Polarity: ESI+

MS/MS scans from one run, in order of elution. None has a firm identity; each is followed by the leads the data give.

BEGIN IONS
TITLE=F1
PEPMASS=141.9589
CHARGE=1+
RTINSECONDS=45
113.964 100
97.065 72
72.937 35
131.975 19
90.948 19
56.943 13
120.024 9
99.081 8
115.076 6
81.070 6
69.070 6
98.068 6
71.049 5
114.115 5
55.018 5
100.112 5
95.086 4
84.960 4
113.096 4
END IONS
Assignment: Probably not a sample metabolite as such: iron adduct ion, FeC3H4NO2+. Estimated probability 0.97.

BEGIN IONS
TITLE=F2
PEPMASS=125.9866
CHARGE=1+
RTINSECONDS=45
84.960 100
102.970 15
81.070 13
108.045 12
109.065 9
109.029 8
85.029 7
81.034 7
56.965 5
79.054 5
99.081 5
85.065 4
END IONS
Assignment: Probably not a sample metabolite as such: calcium adduct ion, CaC3H4NO2+. Estimated probability 0.65.

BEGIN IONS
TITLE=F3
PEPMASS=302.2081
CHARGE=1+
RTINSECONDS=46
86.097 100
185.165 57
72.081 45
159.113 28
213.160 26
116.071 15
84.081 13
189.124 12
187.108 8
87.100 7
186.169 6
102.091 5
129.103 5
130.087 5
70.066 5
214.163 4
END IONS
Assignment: [M+H]+ of C14H27N3O4; a weak lead is Val-Ala-Ile, CCC(C)C(NC(=O)C(C)NC(=O)C(N)C(C)C)C(=O)O or something close to it. Class: Polypeptides. Estimated probability 0.51.
Assigned peaks: 70.066: C4H8N+; 72.081: C4H10N+; 84.081: C5H10N+; 86.097: C5H12N+; 102.091: C5H12NO+; 116.071: C5H10NO2+ (C9H18N2O2 lost); 129.103: C6H13N2O+ (C8H15NO3 lost); 130.087: C6H12NO2+ (C8H16N2O2 lost); 159.113: C7H15N2O2+ (C7H13NO2 lost); 185.165: C10H21N2O+ (C4H7NO3 lost); 187.108: C8H15N2O3+ (C6H13NO lost); 189.124: C8H17N2O3+ (C6H11NO lost); 213.160: C11H21N2O2+ (C3H7NO2 lost)

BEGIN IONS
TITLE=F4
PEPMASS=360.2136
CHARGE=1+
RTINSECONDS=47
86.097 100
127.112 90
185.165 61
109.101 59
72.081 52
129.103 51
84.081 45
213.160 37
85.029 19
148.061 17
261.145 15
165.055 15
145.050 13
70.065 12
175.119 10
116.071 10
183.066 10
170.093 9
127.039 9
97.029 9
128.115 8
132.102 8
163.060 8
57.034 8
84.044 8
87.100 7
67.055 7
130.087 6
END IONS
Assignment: Best ion formula, uncertain: C16H30N3O6+. Estimated probability 0.59.
Assigned peaks: 57.034: C3H5O+; 67.055: C5H7+; 70.065: C4H8N+; 72.081: C4H10N+; 84.044: C4H6NO+; 84.081: C5H10N+; 85.029: C4H5O2+; 86.097: C5H12N+; 97.029: C5H5O2+; 109.101: C8H13+; 116.071: C5H10NO2+; 127.039: C6H7O3+; 127.112: C8H15O+; 129.103: C6H13N2O+; 130.087: C6H12NO2+; 132.102: C6H14NO2+; 145.050: C6H9O4+; 148.061: C5H10NO4+; 163.060: C6H11O5+ (C10H19N3O lost); 165.055: C9H9O3+ (C7H21N3O3 lost); 170.093: C7H12N3O2+ (C9H18O4 lost); 183.066: C9H11O4+ (C7H19N3O2 lost); 185.165: C10H21N2O+ (C6H9NO5 lost); 213.160: C11H21N2O2+ (C5H9NO4 lost); 261.145: C11H21N2O5+ (C5H9NO lost)

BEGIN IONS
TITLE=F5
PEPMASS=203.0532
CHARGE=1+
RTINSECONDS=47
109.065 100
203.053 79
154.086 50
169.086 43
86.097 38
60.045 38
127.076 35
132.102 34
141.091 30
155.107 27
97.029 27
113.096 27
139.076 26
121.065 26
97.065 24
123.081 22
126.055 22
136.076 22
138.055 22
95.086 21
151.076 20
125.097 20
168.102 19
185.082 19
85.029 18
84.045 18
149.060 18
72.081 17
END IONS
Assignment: Low-mass fragments fit 138.055 C7H8NO2+, 126.055 C6H8NO2+, 97.065 C6H9O+, 97.029 C5H5O2+, 84.045 C4H6NO+, 60.045 C2H6NO+. Possible markers: 84.045 (glutamate or glutamine fragment). No formula scored well. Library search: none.

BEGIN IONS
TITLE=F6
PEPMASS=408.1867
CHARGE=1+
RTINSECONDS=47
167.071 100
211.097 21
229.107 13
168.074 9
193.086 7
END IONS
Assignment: [M+NH4]+ of C17H26O10; a weak lead is COc1cc(CC(O)CO)cc(OC)c1OC1OC(CO)C(O)C(O)C1O or something close to it. Estimated probability 0.53.
Assigned peaks: 167.071: C9H11O3+; 193.086: C11H13O3+; 211.097: C11H15O4+ (C6H15NO6 lost); 229.107: C11H17O5+ (C6H13NO5 lost)
Structure candidates for C17H26O10 [M+NH4]+, most likely first: COc1cc(CC(O)CO)cc(OC)c1OC1OC(CO)C(O)C(O)C1O 0.53; Todatriol glucoside, COc1cc(CC(O)COC2OC(CO)C(O)C(O)C2O)cc(O)c1OC 0.10; COc1cc(CC(O)COC2OC(CO)C(O)C(O)C2O)cc(OC)c1O 0.06; something else 0.31

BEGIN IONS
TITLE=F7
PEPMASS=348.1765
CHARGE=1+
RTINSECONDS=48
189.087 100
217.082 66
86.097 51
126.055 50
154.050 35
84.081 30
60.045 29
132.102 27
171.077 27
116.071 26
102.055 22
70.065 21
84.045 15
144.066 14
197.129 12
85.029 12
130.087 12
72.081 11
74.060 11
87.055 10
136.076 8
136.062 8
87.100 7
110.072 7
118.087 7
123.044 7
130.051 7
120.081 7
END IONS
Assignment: [M+H]+ of C14H25N3O7; a weak lead is Ser-Glu-Ile, CCC(C)C(NC(=O)C(CCC(=O)O)NC(=O)C(N)CO)C(=O)O or something close to it. Estimated probability 0.51.
Assigned peaks: 60.045: C2H6NO+; 70.065: C4H8N+; 72.081: C4H10N+; 74.060: C3H8NO+; 84.045: C4H6NO+; 84.081: C5H10N+; 85.029: C4H5O2+; 86.097: C5H12N+; 87.055: C3H7N2O+; 102.055: C4H8NO2+; 110.072: C5H8N3+; 116.071: C5H10NO2+; 118.087: C5H12NO2+; 120.081: C8H10N+; 123.044: C7H7O2+; 126.055: C6H8NO2+; 130.051: C5H8NO3+; 130.087: C6H12NO2+; 132.102: C6H14NO2+; 136.076: C8H10NO+; 144.066: C6H10NO3+; 154.050: C7H8NO3+ (C7H18N2O4 lost); 171.077: C7H11N2O3+ (C7H15NO4 lost); 189.087: C7H13N2O4+ (C7H13NO3 lost); 197.129: C10H17N2O2+ (C4H9NO5 lost); 217.082: C8H13N2O5+ (C6H13NO2 lost)
Structure candidates for C14H25N3O7 [M+H]+, most likely first: Ser-Glu-Leu, CC(C)CC(NC(=O)C(CCC(=O)O)NC(=O)C(N)CO)C(=O)O 0.24; Ser-Glu-Ile, CCC(C)C(NC(=O)C(CCC(=O)O)NC(=O)C(N)CO)C(=O)O 0.07; something else 0.69

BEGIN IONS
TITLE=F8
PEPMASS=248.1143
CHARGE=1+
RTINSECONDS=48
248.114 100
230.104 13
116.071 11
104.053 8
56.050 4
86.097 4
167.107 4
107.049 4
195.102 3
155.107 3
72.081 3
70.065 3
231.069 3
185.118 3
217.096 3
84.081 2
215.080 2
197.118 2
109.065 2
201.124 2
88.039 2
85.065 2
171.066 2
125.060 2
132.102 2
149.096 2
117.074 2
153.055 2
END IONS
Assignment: C11H14N5O2+; most likely C11H13N5O2 as [M+H]+. No structure assigned. A better scan would help confirm this. Estimated probability 0.80.
Assigned peaks: 56.050: C3H6N+ (C8H8N4O2 lost); 70.065: C4H8N+ (C7H6N4O2 lost); 72.081: C4H10N+ (C7H4N4O2 lost); 84.081: C5H10N+ (C6H4N4O2 lost); 85.065: C5H9O+ (C6H5N5O lost); 88.039: C3H6NO2+ (C8H8N4 lost); 107.049: C7H7O+ (C4H7N5O lost); 109.065: C7H9O+ (C4H5N5O lost); 116.071: C5H10NO2+ (C6H4N4 lost); 125.060: C7H9O2+ (C4H5N5 lost); 215.080: C10H9N5O+•; 217.096: C10H11N5O+•; 230.104: C11H12N5O+ (H2O lost); 248.114: C11H14N5O2+ (precursor)

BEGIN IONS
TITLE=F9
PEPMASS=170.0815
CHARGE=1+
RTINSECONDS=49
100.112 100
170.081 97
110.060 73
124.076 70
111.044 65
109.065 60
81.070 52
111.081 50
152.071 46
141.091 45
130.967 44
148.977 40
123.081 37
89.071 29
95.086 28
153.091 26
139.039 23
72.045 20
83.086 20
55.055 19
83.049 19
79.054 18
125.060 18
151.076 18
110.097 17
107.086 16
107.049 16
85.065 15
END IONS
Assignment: The ion is C8H12NO3+. Estimated probability 0.99.
Assigned peaks: 55.055: C4H7+ (C4H5NO3 lost); 72.045: C3H6NO+ (C5H6O2 lost); 79.054: C6H7+ (C2H5NO3 lost); 81.070: C6H9+ (C2H3NO3 lost); 83.049: C5H7O+ (C3H5NO2 lost); 83.086: C6H11+ (C2HNO3 lost); 85.065: C5H9O+ (C3H3NO2 lost); 95.086: C7H11+ (CHNO3 lost); 107.049: C7H7O+ (CH5NO2 lost); 109.065: C7H9O+ (CH3NO2 lost); 110.060: C6H8NO+ (C2H4O2 lost); 111.044: C6H7O2+ (C2H5NO lost); 111.081: C7H11O+ (CHNO2 lost); 124.076: C7H10NO+ (CH2O2 lost); 125.060: C7H9O2+ (CH3NO lost); 139.039: C7H7O3+ (CH5N lost); 152.071: C8H10NO2+ (H2O lost); 170.081: C8H12NO3+ (precursor)

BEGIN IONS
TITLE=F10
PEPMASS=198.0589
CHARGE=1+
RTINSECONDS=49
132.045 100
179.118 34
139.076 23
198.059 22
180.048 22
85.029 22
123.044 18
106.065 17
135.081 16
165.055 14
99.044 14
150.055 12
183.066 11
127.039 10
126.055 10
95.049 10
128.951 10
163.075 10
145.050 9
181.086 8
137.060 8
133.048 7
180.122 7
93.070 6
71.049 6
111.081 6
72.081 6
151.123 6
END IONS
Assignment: Precursor loses H2O to 180.048, CH4S to 150.055. Low-mass fragments fit 139.076 C8H11O2+, 137.060 C8H9O2+, 135.081 C9H11O+, 126.055 C6H8NO2+, 123.044 C7H7O2+, 111.081 C7H11O+, 106.065 C7H8N+, 99.044 C5H7O2+, 95.049 C6H7O+, 93.070 C7H9+, 85.029 C4H5O2+, 72.081 C4H10N+, 71.049 C4H7O+. No formula scored well. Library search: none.

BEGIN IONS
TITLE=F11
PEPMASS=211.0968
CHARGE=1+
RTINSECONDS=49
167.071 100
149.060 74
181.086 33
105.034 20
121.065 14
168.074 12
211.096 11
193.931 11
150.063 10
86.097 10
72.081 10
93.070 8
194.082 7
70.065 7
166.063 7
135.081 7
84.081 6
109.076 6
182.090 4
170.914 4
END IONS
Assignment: Best ion formula, uncertain: C11H15O4+. May be an in-source fragment. Estimated probability 0.78.
Assigned peaks: 93.070: C7H9+ (C4H6O4 lost); 105.034: C7H5O+ (C4H10O3 lost); 121.065: C8H9O+ (C3H6O3 lost); 135.081: C9H11O+ (C2H4O3 lost); 149.060: C9H9O2+ (C2H6O2 lost); 167.071: C9H11O3+ (C2H4O lost); 181.086: C10H13O3+ (CH2O lost); 211.096: C11H15O4+ (precursor)

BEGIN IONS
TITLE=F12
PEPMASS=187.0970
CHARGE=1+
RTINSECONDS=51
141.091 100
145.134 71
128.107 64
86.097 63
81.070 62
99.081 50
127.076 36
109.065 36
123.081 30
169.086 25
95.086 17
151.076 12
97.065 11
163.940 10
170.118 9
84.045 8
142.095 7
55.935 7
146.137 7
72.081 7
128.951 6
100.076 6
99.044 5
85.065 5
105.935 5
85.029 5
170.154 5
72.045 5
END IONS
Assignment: Precursor loses H2O to 169.086, CH2O2 to 141.091, C2H4O2 to 127.076, CH2O2 + H2O to 123.081. Low-mass fragments fit 141.091 C8H13O2+, 127.076 C7H11O2+, 123.081 C8H11O+, 109.065 C7H9O+, 99.081 C6H11O+, 99.044 C5H7O2+, 97.065 C6H9O+, 95.086 C7H11+, 85.065 C5H9O+, 81.070 C6H9+. No formula scored well. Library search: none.

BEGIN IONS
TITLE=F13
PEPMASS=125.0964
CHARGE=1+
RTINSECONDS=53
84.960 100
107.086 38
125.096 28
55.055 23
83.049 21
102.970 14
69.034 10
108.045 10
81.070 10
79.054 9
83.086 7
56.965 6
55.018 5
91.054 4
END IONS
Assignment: C8H13O+; most likely C8H12O as [M+H]+. No structure assigned. Some main peaks are unassigned, so the spectrum may be mixed.

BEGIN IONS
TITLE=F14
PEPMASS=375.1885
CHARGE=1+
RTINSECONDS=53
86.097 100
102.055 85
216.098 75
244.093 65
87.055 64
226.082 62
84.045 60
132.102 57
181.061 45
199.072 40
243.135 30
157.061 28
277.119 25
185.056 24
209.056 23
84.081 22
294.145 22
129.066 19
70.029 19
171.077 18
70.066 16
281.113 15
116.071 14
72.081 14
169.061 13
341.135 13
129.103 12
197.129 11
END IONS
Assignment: [M+H]+ of C15H26N4O7; a weak lead is Asn-Glu-Ile, CCC(C)C(NC(=O)C(CCC(=O)O)NC(=O)C(N)CC(N)=O)C(=O)O or something close to it. Estimated probability 0.52.
Assigned peaks: 70.029: C3H4NO+; 70.066: C4H8N+; 72.081: C4H10N+; 84.045: C4H6NO+; 84.081: C5H10N+; 86.097: C5H12N+; 87.055: C3H7N2O+; 102.055: C4H8NO2+; 116.071: C5H10NO2+; 129.066: C5H9N2O2+; 129.103: C6H13N2O+; 132.102: C6H14NO2+; 157.061: C6H9N2O3+; 169.061: C7H9N2O3+; 171.077: C7H11N2O3+; 181.061: C8H9N2O3+ (C7H18N2O4 lost); 185.056: C7H9N2O4+ (C8H18N2O3 lost); 197.129: C10H17N2O2+ (C5H10N2O5 lost); 199.072: C8H11N2O4+ (C7H16N2O3 lost); 216.098: C8H14N3O4+ (C7H13NO3 lost); 226.082: C9H12N3O4+ (C6H15NO3 lost); 243.135: C11H19N2O4+ (C4H8N2O3 lost); 244.093: C9H14N3O5+ (C6H13NO2 lost); 277.119: C14H17N2O4+ (CH10N2O3 lost); 281.113: C13H17N2O5+ (C2H10N2O2 lost); 294.145: C14H20N3O4+ (CH7NO3 lost)
Structure candidates for C15H26N4O7 [M+H]+, most likely first: Asn-Glu-Ile, CCC(C)C(NC(=O)C(CCC(=O)O)NC(=O)C(N)CC(N)=O)C(=O)O 0.34; Asn-Glu-Leu, CC(C)CC(NC(=O)C(CCC(=O)O)NC(=O)C(N)CC(N)=O)C(=O)O 0.03; something else 0.63

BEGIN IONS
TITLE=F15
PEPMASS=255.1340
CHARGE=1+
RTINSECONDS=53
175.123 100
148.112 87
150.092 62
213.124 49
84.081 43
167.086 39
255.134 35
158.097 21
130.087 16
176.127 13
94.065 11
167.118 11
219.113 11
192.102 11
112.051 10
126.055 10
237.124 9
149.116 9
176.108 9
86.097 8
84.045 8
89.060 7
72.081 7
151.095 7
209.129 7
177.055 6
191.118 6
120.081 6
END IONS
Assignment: [M+H]+ of C12H18N2O4; a weak lead is pyrraline, NC(CCCCn1c(C=O)ccc1CO)C(=O)O or something close to it. Estimated probability 0.57.
Assigned peaks: 72.081: C4H10N+ (C8H9NO4 lost); 84.045: C4H6NO+ (C8H13NO3 lost); 84.081: C5H10N+ (C7H9NO4 lost); 86.097: C5H12N+ (C7H7NO4 lost); 89.060: C4H9O2+ (C8H10N2O2 lost); 94.065: C6H8N+ (C6H11NO4 lost); 120.081: C8H10N+ (C4H9NO4 lost); 126.055: C6H8NO2+ (C6H11NO2 lost); 130.087: C6H12NO2+ (C6H7NO2 lost); 148.112: C10H14N+ (C2H5NO4 lost); 150.092: C9H12NO+ (C3H7NO3 lost); 158.097: C11H12N+ (CH7NO4 lost); 167.118: C9H15N2O+ (C3H4O3 lost); 175.123: C11H15N2+ (CH4O4 lost); 176.108: C11H14NO+ (CH5NO3 lost); 177.055: C10H9O3+ (C2H10N2O lost); 191.118: C11H15N2O+ (CH2O2 + H2O lost); 192.102: C11H14NO2+ (CH5NO2 lost); 209.129: C11H17N2O2+ (CH2O2 lost); 213.124: C10H17N2O3+ (C2H2O lost); 219.113: C12H15N2O2+ (2 H2O lost); 237.124: C12H17N2O3+ (H2O lost); 255.134: C12H19N2O4+ (precursor)
Structure candidates for C12H18N2O4 [M+H]+, most likely first: pyrraline, NC(CCCCn1c(C=O)ccc1CO)C(=O)O 0.31; CCCCC(N)(C(=O)O)n1c(C=O)ccc1CO 0.12; something else 0.57

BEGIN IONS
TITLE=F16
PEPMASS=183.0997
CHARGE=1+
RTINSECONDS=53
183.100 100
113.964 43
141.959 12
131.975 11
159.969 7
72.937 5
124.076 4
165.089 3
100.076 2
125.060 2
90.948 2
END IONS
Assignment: Reads as inorganic or metal-containing ion. Estimated probability 0.80.

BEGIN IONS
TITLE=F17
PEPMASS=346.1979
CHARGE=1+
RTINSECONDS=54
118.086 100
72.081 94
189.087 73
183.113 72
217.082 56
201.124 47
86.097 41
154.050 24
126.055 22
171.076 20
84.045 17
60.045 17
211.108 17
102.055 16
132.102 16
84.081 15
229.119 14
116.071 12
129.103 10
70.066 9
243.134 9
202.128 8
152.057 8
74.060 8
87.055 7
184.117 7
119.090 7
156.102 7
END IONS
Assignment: [M+H]+ of C15H27N3O6; a weak lead is Glu-Val-Val, CC(C)C(NC(=O)C(NC(=O)C(N)CCC(=O)O)C(C)C)C(=O)O or something close to it. Class: Polypeptides. Estimated probability 0.59.
Assigned peaks: 60.045: C2H6NO+; 70.066: C4H8N+; 72.081: C4H10N+; 74.060: C3H8NO+; 84.045: C4H6NO+; 84.081: C5H10N+; 86.097: C5H12N+; 87.055: C3H7N2O+; 102.055: C4H8NO2+; 116.071: C5H10NO2+; 118.086: C5H12NO2+; 126.055: C6H8NO2+; 129.103: C6H13N2O+; 132.102: C6H14NO2+; 154.050: C7H8NO3+ (C8H20N2O3 lost); 156.102: C8H14NO2+ (C7H14N2O4 lost); 171.076: C7H11N2O3+ (C8H17NO3 lost); 183.113: C9H15N2O2+ (C6H13NO4 lost); 189.087: C7H13N2O4+ (C8H15NO2 lost); 201.124: C9H17N2O3+ (C6H11NO3 lost); 211.108: C10H15N2O3+ (C5H13NO3 lost); 217.082: C8H13N2O5+ (C7H15NO lost); 229.119: C10H17N2O4+ (C5H11NO2 lost); 243.134: C11H19N2O4+ (C4H9NO2 lost)
Structure candidates for C15H27N3O6 [M+H]+, most likely first: Glu-Val-Val, CC(C)C(NC(=O)C(NC(=O)C(N)CCC(=O)O)C(C)C)C(=O)O 0.59; something else 0.41

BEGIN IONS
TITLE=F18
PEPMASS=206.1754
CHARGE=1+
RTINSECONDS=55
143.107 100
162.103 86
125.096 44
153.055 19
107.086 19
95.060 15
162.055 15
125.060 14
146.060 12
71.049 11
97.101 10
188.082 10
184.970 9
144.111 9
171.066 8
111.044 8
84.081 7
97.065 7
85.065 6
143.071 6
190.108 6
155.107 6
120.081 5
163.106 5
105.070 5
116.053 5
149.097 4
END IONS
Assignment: C10H24NO3+; most likely C10H20O3 as [M+NH4]+. No structure assigned. Estimated probability 0.83.
Assigned peaks: 71.049: C4H7O+ (C6H17NO2 lost); 85.065: C5H9O+ (C5H15NO2 lost); 97.065: C6H9O+ (C4H15NO2 lost); 97.101: C7H13+ (C3H11NO3 lost); 105.070: C8H9+ (C2H15NO3 lost); 107.086: C8H11+ (C2H13NO3 lost); 125.096: C8H13O+ (C2H11NO2 lost); 143.107: C8H15O2+ (C2H9NO lost)

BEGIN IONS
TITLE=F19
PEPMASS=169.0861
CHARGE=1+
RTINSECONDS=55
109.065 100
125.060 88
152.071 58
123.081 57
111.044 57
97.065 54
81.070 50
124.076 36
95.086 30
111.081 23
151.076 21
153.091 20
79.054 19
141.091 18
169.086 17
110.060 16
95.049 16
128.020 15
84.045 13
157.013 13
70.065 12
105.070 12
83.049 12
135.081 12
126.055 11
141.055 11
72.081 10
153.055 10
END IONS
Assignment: Precursor loses H2O to 151.076, CH2O2 to 123.081, C2H4O2 to 109.065, C2H2O3 to 95.086. Low-mass fragments fit 153.055 C8H9O3+, 141.091 C8H13O2+, 141.055 C7H9O3+, 135.081 C9H11O+, 126.055 C6H8NO2+, 125.060 C7H9O2+, 124.076 C7H10NO+, 123.081 C8H11O+, 111.081 C7H11O+, 111.044 C6H7O2+, 110.060 C6H8NO+, 109.065 C7H9O+, 105.070 C8H9+, 97.065 C6H9O+, 95.086 C7H11+, 95.049 C6H7O+, 83.049 C5H7O+, 81.070 C6H9+, 79.054 C6H7+. No formula scored well. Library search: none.
